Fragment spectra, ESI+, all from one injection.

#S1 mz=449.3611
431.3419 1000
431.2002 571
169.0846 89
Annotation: Tentative composition C28H49O4+. This scan alone may not settle the call. Elutes at 1.1 min.

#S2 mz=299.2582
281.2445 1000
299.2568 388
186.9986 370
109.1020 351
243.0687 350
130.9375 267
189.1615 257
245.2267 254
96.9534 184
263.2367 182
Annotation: Composition C18H35O3+; not identified further. This scan alone may not settle the call. Elutes at 1.1 min.

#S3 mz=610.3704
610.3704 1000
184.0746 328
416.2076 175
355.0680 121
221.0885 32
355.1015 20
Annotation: Composition C29H57NO10P+; not identified further. This scan alone may not settle the call. Elutes at 1.2 min.

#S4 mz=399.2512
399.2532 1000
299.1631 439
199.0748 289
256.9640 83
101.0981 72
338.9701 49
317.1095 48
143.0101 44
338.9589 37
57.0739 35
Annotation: Tentative composition C18H40O7P+. This scan alone may not settle the call. Elutes at 1.2 min.

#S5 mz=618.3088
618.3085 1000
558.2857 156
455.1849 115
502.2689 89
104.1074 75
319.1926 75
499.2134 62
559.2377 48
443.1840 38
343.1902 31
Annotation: Mass differences fit C3H9N to 559.2377. Small ions: 104.1074 C5H14NO+. Commonly read as 104.1074 (choline), though other structures fit. No formula scored well. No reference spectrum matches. Elutes at 1.3 min.

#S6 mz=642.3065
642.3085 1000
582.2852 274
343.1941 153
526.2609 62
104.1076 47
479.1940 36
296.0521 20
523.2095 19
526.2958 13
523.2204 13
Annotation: Mass differences fit C2H4O2 to 582.2852. Small ions: 104.1076 C5H14NO+. Commonly read as 104.1076 (choline), though other structures fit. No formula scored well. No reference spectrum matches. Elutes at 1.3 min.

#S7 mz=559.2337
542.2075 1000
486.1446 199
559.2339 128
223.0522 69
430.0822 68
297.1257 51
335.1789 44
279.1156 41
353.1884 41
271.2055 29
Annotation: Mass differences fit NH3 to 542.2075. Tentative formulas, best first: C34H31N4O4+ 0.55. If C34H31N4O4+: fragment formulas: 542.2075 C34H28N3O4+, 486.1446 C30H20N3O4+, 335.1789 C26H23+, 279.1156 C22H15+. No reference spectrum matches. Elutes at 1.4 min.

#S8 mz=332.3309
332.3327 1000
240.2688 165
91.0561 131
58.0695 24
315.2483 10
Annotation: Tentatively dodecyl-[(4-ethylphenyl)methyl]-dimethylazanium, CCCCCCCCCCCC[N+](C)(C)Cc1ccc(CC)cc1 or a related isomer (C23H42N, [M]+). Likely class: Benzene and substituted derivatives. This scan alone may not settle the call. Elutes at 1.5 min.
Assigned peaks: 240.2688: C16H34N+ (loss of C7H8); 332.3327: C23H42N+ precursor
Structure candidates for C23H42N [M]+, most likely first: 0.67 dodecyl-[(4-ethylphenyl)methyl]-dimethylazanium, CCCCCCCCCCCC[N+](C)(C)Cc1ccc(CC)cc1; 0.33 not listed

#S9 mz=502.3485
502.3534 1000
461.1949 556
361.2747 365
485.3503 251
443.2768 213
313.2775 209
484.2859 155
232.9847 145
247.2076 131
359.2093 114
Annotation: Mass differences fit C3H9N to 443.2768. No formula scored well. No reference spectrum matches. Elutes at 1.5 min.

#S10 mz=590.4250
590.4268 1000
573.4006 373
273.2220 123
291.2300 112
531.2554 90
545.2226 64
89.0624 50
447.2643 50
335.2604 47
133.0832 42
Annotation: Likely formula C31H56O9 ([M+NH4]+, ion C31H60NO9+). This scan alone may not settle the call. Elutes at 1.5 min.
Assigned peaks: 273.2220: C19H29O+; 573.4006: C31H57O9+ (loss of NH3); 590.4268: C31H60NO9+ precursor
Structure candidates for C31H56O9 [M+NH4]+, most likely first: 0.13 CCCCCCC(C)(C)c1ccc(OCCOCCOCCOCCOCCOCCOCCOCCO)cc1; 0.13 CCCCCCCCCc1ccc(OCCOCCOCCOCCOCCOCCOCCOCCO)cc1; 0.74 not listed

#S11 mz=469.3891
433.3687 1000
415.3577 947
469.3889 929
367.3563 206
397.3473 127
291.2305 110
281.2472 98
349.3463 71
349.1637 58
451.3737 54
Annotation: Likely formula C28H52O5 ([M+H]+, ion C28H53O5+). Elutes at 1.5 min.
Assigned peaks: 281.2472: C18H33O2+; 349.3463: C24H45O+; 367.3563: C24H47O2+; 397.3473: C28H45O+ (loss of H8O4); 415.3577: C28H47O2+ (loss of 3 H2O); 433.3687: C28H49O3+ (loss of 2 H2O); 469.3889: C28H53O5+ precursor

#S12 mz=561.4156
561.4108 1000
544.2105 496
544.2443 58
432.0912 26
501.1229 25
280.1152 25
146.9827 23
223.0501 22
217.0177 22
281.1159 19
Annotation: Tentative composition C32H58NaO6+. Another ion of the same compound would help confirm this. Elutes at 1.6 min.

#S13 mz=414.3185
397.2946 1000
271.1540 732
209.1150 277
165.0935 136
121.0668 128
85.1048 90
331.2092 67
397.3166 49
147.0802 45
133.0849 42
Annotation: Likely formula C23H40O5 ([M+NH4]+, ion C23H44NO5+). This scan alone may not settle the call. Elutes at 1.6 min.
Assigned peaks: 147.0802: C10H11O+; 271.1540: C14H23O5+; 397.2946: C23H41O5+ (loss of NH3)
Structure candidates for C23H40O5 [M+NH4]+, most likely first: 0.31 CCCCCCC(C)(C)c1ccc(OCCOCCOCCOCCO)cc1; 0.10 nonoxynol 4, CCCCCCCCCc1ccc(OCCOCCOCCOCCO)cc1; 0.59 not listed

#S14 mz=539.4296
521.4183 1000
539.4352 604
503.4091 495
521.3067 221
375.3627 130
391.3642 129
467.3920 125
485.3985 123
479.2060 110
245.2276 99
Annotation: Mass differences fit H2O to 521.4183, 2 H2O to 503.4091, 3 H2O to 485.3985. Tentative formulas, best first: C32H59O6+ 0.97. Top candidate: [M+H]+ of C32H58O6. If C32H59O6+: assigned ions: 521.4183 C32H57O5+, 503.4091 C32H55O4+, 485.3985 C32H53O3+, 375.3627 C26H47O+, 245.2276 C18H29+. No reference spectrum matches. Elutes at 1.6 min.

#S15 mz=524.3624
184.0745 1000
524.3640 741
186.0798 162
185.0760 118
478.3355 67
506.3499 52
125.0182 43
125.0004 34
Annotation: Composition C26H53NO7P+; not identified further. What was isolated is the M+2 isotope of that ion. Elutes at 1.6 min.

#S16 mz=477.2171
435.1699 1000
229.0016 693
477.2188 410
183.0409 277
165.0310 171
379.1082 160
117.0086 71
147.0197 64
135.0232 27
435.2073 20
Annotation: Tentative composition C22H39O7P2+. Elutes at 1.8 min.
Assigned peaks: 165.0310: C5H10O4P+; 229.0016: C5H11O6P2+; 379.1082: C15H25O7P2+ (loss of C7H14); 435.1699: C19H33O7P2+ (loss of C3H6); 477.2188: C22H39O7P2+ precursor

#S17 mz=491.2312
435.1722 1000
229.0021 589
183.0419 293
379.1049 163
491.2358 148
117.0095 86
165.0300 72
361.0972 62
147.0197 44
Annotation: Tentative composition C23H41O7P2+. Elutes at 1.8 min.
Assigned peaks: 229.0021: C5H11O6P2+; 361.0972: C15H23O6P2+; 435.1722: C19H33O7P2+ (loss of C4H8); 491.2358: C23H41O7P2+ precursor

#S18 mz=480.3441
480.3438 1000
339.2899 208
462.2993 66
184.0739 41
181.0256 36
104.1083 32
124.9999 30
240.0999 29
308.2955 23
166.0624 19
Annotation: A weak lead: LPE O-19:1, C24H50NO6P, [M+H]+. Elutes at 1.9 min.
Assigned peaks: 124.9999: C2H6O4P+; 166.0624: C5H13NO3P+; 181.0256: C5H10O5P+; 184.0739: C5H15NO4P+; 240.0999: C8H19NO5P+; 308.2955: C20H38NO+; 339.2899: C21H39O3+; 480.3438: C24H51NO6P+ precursor

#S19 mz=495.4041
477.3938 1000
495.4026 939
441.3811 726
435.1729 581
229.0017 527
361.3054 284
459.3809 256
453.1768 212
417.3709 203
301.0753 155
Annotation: Tentative composition C30H55O5+. Elutes at 1.9 min.

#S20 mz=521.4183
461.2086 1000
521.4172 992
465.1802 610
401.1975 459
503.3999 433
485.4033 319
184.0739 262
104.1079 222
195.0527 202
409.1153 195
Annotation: Small ions: 104.1079 C5H14NO+. Commonly read as 104.1079 (choline), though other structures fit. No formula scored well. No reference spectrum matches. Elutes at 1.9 min.

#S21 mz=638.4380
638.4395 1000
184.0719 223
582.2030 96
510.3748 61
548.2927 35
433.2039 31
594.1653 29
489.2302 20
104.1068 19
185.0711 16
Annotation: Tentative composition C32H65NO9P+. This scan alone may not settle the call. Elutes at 2.0 min.

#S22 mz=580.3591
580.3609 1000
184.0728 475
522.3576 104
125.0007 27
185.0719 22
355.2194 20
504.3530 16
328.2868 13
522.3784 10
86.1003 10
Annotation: Tentative formulas, best first: C28H55NO9P+ 0.30. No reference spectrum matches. Elutes at 2.1 min.

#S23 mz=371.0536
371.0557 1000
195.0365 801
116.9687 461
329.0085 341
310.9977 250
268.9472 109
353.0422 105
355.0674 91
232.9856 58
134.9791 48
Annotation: Likely metal adduct ion. Elutes at 2.1 min.

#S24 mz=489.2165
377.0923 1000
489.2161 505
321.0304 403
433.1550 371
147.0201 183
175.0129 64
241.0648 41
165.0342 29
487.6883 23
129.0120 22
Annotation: Tentative composition C23H39O7P2+. Another ion of the same compound would help confirm this. Elutes at 2.1 min.
Assigned peaks: 147.0201: C5H8O3P+; 321.0304: C11H15O7P2+; 377.0923: C15H23O7P2+; 433.1550: C19H31O7P2+ (loss of C4H8); 489.2161: C23H39O7P2+ precursor

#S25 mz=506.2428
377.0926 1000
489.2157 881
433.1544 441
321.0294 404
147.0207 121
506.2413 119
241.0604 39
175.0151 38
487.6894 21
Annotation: Likely formula C23H38O7P2 ([M+NH4]+, ion C23H42NO7P2+). Elutes at 2.1 min.
Assigned peaks: 147.0207: C5H8O3P+; 321.0294: C11H15O7P2+; 377.0926: C15H23O7P2+; 433.1544: C19H31O7P2+ (loss of C4H11N); 489.2157: C23H39O7P2+ (loss of NH3); 506.2413: C23H42NO7P2+ precursor
Structure candidates for C23H38O7P2 [M+NH4]+, most likely first: 0.18 CC(C)(C)c1cc(C(C)(C)C)c(OP2OCC3(CO2)COP(=O)(O)OC3)c(C(C)(C)C)c1 (in silico); 0.82 not listed

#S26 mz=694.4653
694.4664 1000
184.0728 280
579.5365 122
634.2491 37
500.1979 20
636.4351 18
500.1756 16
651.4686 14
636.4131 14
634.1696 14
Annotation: Tentative composition C35H69NO10P+. Elutes at 2.2 min.
Assigned peaks: 184.0728: C5H15NO4P+; 694.4664: C35H69NO10P+ precursor

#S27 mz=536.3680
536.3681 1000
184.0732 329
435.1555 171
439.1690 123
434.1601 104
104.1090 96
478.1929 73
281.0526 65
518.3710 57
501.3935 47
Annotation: Composition C27H55NO7P+; not identified further. This scan alone may not settle the call. Elutes at 2.2 min.

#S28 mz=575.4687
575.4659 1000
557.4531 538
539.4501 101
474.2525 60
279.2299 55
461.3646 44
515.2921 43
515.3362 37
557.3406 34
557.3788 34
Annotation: Tentative composition C36H63O5+. This scan alone may not settle the call. Elutes at 2.2 min.

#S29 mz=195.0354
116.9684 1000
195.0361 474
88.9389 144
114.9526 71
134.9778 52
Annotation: Likely inorganic or metal-containing ion. Elutes at 2.3 min.

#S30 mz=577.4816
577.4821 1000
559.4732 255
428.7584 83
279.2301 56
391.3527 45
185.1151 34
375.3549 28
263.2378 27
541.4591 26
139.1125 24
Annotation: Likely formula C36H64O5 ([M+H]+, ion C36H65O5+). Elutes at 2.3 min.
Assigned peaks: 139.1125: C9H15O+; 263.2378: C18H31O+; 541.4591: C36H61O3+ (loss of 2 H2O); 559.4732: C36H63O4+ (loss of H2O); 577.4821: C36H65O5+ precursor

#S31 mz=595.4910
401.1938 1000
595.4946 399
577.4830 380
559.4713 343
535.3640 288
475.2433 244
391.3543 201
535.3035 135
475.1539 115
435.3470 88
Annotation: Tentative composition C36H67O6+. This scan alone may not settle the call. Elutes at 2.3 min.

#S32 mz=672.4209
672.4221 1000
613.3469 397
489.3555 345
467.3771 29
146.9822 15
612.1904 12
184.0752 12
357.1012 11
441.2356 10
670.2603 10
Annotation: Tentative composition C33H64NNaO9P+. Elutes at 2.3 min.
Assigned peaks: 613.3469: C30H55NaO9P+ (loss of C3H9N); 672.4221: C33H64NNaO9P+ precursor

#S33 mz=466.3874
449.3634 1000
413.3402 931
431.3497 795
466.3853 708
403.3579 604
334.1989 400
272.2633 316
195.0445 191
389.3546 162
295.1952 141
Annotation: Mass differences fit H2O + NH3 to 431.3497. No formula scored well. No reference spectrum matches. Elutes at 2.3 min.

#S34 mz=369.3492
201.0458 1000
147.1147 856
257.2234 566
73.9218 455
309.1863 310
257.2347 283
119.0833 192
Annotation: Tentative composition C27H45+. May be an in-source fragment. Elutes at 2.5 min.

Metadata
Source: Homo sapiens
Study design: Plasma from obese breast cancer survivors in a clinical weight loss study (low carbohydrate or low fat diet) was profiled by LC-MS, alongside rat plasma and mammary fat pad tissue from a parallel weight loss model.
Sample: method: QTOF positive mode; material: plasma
Data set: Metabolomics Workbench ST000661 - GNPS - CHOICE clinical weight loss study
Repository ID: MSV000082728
